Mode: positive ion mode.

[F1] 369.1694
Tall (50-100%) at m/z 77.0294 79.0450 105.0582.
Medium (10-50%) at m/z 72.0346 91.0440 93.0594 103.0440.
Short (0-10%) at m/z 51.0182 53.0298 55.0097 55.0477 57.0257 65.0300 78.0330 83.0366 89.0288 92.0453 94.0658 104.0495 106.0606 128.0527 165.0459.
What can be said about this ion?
Tentative composition C22H25O5+. A better scan would help confirm this. Much of the strong signal is not assigned to this ion. Observed at 2.3 min.

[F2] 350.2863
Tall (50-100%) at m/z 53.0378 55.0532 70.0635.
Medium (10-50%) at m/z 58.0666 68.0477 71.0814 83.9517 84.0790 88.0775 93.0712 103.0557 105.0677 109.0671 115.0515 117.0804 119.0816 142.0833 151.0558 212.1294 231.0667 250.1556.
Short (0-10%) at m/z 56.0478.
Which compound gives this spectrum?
Low-mass fragments fit 93.0712 C7H9+, 84.0790 C5H10N+, 70.0635 C4H8N+, 58.0666 C3H8N+, 56.0478 C3H6N+, 55.0532 C4H7+. Ranked ion formulas (unconfirmed): C18H40NO5+ (46% of fragment height); C22H40NS+ (55% of fragment height). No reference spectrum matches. Observed at 1.4 min.

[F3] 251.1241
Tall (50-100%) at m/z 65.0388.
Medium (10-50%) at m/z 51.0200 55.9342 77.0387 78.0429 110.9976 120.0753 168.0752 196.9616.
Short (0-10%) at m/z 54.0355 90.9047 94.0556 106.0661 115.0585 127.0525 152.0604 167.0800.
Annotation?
Low-mass fragments fit 65.0388 C5H5+. No confident formula. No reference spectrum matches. Observed at 1.0 min.

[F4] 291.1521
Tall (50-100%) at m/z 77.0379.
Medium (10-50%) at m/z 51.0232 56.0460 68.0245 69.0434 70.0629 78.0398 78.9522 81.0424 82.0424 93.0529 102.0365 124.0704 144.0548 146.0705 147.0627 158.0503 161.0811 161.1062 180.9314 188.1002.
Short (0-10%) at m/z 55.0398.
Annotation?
Low-mass fragments fit 93.0529 C3H9O3+, 69.0434 C3H5N2+, 51.0232 C4H3+. No confident formula. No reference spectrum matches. Observed at 1.0 min.

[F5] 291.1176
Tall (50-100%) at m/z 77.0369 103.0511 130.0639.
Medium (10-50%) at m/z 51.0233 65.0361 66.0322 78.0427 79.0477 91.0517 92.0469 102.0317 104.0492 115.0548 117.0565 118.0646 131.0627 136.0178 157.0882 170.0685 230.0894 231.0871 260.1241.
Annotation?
Low-mass fragments fit 51.0233 C4H3+. Ranked ion formulas (unconfirmed): C11H19N2O7+ (80% of fragment height). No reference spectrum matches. Observed at 1.3 min.

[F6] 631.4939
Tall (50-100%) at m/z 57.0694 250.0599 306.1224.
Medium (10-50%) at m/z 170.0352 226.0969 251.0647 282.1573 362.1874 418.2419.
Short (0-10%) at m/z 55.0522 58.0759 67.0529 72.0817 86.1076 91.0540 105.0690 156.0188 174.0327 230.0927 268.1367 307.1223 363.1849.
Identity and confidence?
Low-mass fragments fit 72.0817 C4H10N+, 57.0694 C4H9+. No confident formula. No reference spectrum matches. Observed at 3.5 min.

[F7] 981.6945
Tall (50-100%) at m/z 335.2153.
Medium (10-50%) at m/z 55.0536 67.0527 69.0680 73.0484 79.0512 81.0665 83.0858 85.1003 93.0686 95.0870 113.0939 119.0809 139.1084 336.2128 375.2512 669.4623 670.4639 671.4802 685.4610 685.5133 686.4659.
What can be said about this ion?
Tentative composition C57H98NaO11+. Observed at 3.4 min.
Assigned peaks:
55.0536: C4H7+
83.0858: C6H11+
85.1003: C6H13+
139.1084: C7H16NaO+
335.2153: C18H32NaO4+
669.4623: C39H66NaO7+

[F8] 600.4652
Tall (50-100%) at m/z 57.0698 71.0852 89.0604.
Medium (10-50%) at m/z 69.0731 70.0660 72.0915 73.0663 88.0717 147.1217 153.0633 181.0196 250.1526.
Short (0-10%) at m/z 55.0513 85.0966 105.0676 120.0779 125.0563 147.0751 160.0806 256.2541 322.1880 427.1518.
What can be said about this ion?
Tentatively Polidocanol, CCCCCCCCCCCCOCCOCCOCCOCCOCCOCCOCCOCCOCCO or a related isomer (C30H62O10, [M+NH4]+). Likely class: Organooxygen compounds. Estimated probability 0.56. Observed at 2.5 min.
Structure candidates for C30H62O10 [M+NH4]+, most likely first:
Polidocanol, CCCCCCCCCCCCOCCOCCOCCOCCOCCOCCOCCOCCOCCO, p=0.56
CCCCCCCCCCCCC(O)COCCOCCOCCOCCOCCOCCOCCOCCO, p=0.05
CCCCCCCCOCCOCCOCCOCCOCCOCCOCCOCCOCCOCCCC, p=0.05
CCCCCCCOCCOCCOCCOCCOCCOCCOCCOCCOCCOCCCCC, p=0.04
something else, p=0.30
Assigned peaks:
57.0698: C4H9+
71.0852: C5H11+
89.0604: C4H9O2+
322.1880: C14H28NO7+

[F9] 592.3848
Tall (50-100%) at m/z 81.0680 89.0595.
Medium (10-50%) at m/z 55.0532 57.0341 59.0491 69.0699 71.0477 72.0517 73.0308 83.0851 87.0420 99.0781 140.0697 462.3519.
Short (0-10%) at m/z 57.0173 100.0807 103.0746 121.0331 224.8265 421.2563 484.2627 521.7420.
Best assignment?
Tentative composition C26H58NO13+. Estimated probability 0.51. Observed at 1.3 min.
Structure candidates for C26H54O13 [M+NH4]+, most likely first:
CCC(CO)(COCCOCCOCCOCCOCCO)COCCOCCOCCOCCOCCO (in silico), p=0.11
something else, p=0.89
Assigned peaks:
55.0532: C4H7+
57.0341: C3H5O+
59.0491: C3H7O+
69.0699: C5H9+
71.0477: C4H7O+
81.0680: C6H9+
83.0851: C6H11+
89.0595: C4H9O2+
103.0746: C5H11O2+

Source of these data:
Organism or sample type: Antarctic bacteria
Mass spectrometer: Agilent QTOF
Medium: ES
Treatment: lipopolysaccharide (LPS)
Title: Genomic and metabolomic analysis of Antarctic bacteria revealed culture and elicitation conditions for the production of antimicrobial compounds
